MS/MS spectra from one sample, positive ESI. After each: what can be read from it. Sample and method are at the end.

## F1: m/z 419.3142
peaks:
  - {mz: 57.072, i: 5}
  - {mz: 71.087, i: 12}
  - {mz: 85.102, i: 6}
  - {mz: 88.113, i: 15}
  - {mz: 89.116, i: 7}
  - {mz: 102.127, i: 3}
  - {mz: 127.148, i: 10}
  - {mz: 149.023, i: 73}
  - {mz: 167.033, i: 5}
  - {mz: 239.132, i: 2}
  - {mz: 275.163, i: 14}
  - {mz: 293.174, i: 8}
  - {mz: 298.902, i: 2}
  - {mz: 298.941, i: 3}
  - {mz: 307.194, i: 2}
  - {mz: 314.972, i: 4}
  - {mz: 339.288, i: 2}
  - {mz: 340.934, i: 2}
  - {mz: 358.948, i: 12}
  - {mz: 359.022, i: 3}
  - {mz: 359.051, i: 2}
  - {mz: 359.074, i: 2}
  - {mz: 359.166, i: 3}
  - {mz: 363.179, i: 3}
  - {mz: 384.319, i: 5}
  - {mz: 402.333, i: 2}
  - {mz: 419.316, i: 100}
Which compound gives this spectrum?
[M+H]+ of C26H42O4; a weak lead is Diisononyl phthalate, CC(C)CCCCCCOC(=O)c1ccccc1C(=O)OCCCCCCC(C)C or something close to it. Class: Benzene and substituted derivatives. This scan alone may not settle the call. RT 12.4 min.
Ranked candidates for C26H42O4 [M+H]+: Diisononyl phthalate, CC(C)CCCCCCOC(=O)c1ccccc1C(=O)OCCCCCCC(C)C, p=51%; Bis(3,5,5-trimethylhexyl) phthalate, CC(CCOC(=O)c1ccccc1C(=O)OCCC(C)CC(C)(C)C)CC(C)(C)C, p=8%; Dinonyl phthalate, CCCCCCCCCOC(=O)c1ccccc1C(=O)OCCCCCCCCC, p=4%; bis(4,6-dimethylheptyl) benzene-1,2-dicarboxylate, CC(C)CC(C)CCCOC(=O)c1ccccc1C(=O)OCCCC(C)CC(C)C, p=3%; other, p=34%
Annotated peaks: 71.087 C5H11+; 85.102 C6H13+; 127.148 C9H19+; 149.023 C8H5O3+; 167.033 C8H7O4+; 293.174 C17H25O4+; 419.316 C26H43O4+ precursor

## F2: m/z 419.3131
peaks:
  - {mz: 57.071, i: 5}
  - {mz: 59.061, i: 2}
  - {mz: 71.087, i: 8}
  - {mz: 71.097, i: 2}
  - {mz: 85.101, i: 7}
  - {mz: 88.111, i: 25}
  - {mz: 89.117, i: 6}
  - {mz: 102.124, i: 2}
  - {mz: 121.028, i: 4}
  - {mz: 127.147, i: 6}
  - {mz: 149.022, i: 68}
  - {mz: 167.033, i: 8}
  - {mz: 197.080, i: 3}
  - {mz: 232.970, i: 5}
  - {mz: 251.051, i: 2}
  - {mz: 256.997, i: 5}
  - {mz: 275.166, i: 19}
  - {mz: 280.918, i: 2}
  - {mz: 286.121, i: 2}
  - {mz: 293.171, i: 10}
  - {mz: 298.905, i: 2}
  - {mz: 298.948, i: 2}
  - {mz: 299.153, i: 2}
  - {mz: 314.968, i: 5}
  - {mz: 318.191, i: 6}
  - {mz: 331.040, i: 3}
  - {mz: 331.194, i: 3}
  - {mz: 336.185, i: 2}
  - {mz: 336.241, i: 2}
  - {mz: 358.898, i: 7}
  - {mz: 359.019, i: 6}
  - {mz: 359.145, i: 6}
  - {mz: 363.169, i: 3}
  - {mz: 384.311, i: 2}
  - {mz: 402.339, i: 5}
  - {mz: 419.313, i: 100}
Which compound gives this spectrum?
Tentative composition C26H43O4+. This scan alone may not settle the call. RT 11.2 min.

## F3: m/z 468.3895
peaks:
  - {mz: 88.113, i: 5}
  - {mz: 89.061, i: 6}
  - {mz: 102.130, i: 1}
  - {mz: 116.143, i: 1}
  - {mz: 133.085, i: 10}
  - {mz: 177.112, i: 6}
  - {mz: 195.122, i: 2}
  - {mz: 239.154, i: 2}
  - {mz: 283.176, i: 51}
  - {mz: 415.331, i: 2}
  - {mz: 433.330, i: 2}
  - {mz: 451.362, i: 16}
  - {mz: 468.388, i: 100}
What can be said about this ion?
[M+NH4]+ of C24H50O7; a weak lead is Hexaethylene glycol monododecyl ether, CCCCCCCCCCCCOCCOCCOCCOCCOCCOCCO or something close to it. Class: Organooxygen compounds. RT 11.1 min.
Ranked candidates for C24H50O7 [M+NH4]+: Hexaethylene glycol monododecyl ether, CCCCCCCCCCCCOCCOCCOCCOCCOCCOCCO, p=27%; CCCCCCCCCCC(C)OCCOCCOCCOCCOCCOCCO (in silico), p=4%; CCCCCCCC(CCCC)OCCOCCOCCOCCOCCOCCO, p=3%; other, p=66%
Annotated peaks: 195.122 C8H19O5+; 283.176 C12H27O7+; 451.362 C24H51O7+ (NH3 lost); 468.388 C24H54NO7+ precursor

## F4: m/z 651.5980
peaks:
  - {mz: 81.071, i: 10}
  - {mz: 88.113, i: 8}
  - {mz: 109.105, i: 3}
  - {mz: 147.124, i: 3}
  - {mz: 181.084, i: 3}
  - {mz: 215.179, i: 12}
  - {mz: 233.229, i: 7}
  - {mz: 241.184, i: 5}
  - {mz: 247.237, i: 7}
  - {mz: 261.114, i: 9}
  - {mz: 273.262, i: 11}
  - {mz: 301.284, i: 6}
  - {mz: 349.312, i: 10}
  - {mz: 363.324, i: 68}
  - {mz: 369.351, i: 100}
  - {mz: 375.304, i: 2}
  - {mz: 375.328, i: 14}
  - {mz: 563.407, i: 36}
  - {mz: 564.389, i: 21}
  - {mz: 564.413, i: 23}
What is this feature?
Low-mass fragments fit 88.113 C5H14N+, 81.071 C6H9+. No formula scored well. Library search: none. RT 11.0 min.

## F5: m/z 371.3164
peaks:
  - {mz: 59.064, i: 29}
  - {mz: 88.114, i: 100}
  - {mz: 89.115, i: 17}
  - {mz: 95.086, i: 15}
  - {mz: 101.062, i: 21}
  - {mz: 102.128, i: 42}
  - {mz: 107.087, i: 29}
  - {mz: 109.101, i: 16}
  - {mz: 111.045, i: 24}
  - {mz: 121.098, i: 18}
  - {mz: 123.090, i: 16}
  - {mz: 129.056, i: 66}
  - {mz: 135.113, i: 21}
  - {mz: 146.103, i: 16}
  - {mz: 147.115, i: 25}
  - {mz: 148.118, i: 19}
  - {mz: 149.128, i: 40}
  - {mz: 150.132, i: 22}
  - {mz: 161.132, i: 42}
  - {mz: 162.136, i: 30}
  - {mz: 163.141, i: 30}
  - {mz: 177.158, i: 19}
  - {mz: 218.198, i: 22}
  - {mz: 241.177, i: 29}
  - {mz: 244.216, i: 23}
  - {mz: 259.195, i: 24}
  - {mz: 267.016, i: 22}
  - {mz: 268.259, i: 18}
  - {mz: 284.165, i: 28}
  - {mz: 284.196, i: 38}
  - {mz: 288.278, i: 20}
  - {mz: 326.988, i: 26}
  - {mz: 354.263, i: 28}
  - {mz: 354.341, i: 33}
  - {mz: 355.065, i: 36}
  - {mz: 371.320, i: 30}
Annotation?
Low-mass fragments fit 161.132 C12H17+, 149.128 C6H17N2O2+, 111.045 C6H7O2+, 109.101 C8H13+, 107.087 C8H11+, 102.128 C6H16N+, 95.086 C7H11+. No formula scored well. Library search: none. RT 11.2 min.

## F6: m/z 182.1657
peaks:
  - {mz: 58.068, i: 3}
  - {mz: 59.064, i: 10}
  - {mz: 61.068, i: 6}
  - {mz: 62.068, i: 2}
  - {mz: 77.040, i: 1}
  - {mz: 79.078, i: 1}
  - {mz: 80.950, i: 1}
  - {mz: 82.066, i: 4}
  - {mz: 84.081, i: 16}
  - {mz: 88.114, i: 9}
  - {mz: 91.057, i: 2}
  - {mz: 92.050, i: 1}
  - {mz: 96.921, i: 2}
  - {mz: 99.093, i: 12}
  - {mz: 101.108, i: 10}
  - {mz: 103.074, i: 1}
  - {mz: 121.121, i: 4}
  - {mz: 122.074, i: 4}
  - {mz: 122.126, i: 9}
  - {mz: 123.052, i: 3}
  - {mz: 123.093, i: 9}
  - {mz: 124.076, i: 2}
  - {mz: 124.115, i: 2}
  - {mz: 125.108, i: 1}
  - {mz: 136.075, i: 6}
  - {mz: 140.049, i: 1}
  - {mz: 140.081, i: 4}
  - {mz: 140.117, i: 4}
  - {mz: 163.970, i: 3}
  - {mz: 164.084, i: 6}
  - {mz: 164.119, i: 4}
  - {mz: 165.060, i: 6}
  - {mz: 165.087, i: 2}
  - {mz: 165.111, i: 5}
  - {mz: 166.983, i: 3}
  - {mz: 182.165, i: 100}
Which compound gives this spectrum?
Tentative composition C10H20N3+. This spectrum alone may not be enough to confirm it. RT 13.7 min.

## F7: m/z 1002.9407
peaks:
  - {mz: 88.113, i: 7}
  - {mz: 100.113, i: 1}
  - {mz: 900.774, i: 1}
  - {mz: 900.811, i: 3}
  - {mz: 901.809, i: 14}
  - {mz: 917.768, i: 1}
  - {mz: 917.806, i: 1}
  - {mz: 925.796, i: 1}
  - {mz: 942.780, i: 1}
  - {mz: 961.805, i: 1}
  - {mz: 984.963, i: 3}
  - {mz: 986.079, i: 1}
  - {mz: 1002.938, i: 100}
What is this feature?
Tentative composition C64H124NO6+. RT 11.1 min.

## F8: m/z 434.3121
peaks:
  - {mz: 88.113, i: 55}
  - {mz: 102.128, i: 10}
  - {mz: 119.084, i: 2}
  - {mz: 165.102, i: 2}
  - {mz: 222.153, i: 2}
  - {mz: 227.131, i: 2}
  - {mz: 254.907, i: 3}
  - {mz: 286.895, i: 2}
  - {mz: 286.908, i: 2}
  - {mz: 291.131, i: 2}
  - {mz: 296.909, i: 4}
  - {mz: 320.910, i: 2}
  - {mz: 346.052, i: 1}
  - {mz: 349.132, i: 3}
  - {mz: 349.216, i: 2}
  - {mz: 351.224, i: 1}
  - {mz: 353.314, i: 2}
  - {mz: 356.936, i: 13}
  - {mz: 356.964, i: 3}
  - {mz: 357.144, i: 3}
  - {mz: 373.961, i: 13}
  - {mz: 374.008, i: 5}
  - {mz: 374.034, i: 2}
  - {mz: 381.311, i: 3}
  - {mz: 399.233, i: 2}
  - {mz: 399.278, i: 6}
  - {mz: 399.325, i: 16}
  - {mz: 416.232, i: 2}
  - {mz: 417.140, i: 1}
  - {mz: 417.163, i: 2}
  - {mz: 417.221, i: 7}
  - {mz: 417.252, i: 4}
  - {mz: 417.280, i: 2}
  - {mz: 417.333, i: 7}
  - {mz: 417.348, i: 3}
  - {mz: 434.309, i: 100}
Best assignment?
Low-mass fragments fit 102.128 C6H16N+, 88.113 C5H14N+. No formula scored well. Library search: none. RT 11.5 min.

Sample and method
Source: Rattus norvegicus
Study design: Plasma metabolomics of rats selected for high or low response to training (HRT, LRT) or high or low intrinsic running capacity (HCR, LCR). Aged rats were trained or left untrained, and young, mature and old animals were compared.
Sample metadata: method: RP LC-QTOF; treatment: untrained control; time: 126 week of age; strain: low capacity runner (LCR); material: plasma; sex: Male
Dataset: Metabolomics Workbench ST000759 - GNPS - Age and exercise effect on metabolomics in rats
